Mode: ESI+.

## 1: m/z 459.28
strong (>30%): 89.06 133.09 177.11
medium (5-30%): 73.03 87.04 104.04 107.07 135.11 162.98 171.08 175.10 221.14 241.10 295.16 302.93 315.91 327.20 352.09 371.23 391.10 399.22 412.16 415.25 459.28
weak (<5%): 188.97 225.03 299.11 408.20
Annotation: [M+H]+ of C20H42O11, probably decaethylene glycol, OCCOCCOCCOCCOCCOCCOCCOCCOCCOCCO. Likely class: Organooxygen compounds. RT = 129 s.
Chance of each structure for C20H42O11 [M+H]+: decaethylene glycol, OCCOCCOCCOCCOCCOCCOCCOCCOCCOCCO 82%; other 18%

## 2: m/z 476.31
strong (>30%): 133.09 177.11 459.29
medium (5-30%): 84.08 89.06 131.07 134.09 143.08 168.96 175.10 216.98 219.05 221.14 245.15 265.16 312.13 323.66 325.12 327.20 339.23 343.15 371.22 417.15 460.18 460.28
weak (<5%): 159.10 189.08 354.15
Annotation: Tentatively decaethylene glycol, OCCOCCOCCOCCOCCOCCOCCOCCOCCOCCO or a related isomer (C20H42O11, [M+NH4]+). RT = 131 s.
Chance of each structure for C20H42O11 [M+NH4]+: decaethylene glycol, OCCOCCOCCOCCOCCOCCOCCOCCOCCOCCO 42%; other 58%

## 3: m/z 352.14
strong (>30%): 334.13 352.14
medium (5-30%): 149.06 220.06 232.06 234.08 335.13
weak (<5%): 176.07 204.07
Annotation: Tentative composition C17H22NO7+. Possibly formed in the source. RT = 161 s

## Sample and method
Instrument: Maxis II HD Bruker q-TOF
This injection: run type: standard
Project: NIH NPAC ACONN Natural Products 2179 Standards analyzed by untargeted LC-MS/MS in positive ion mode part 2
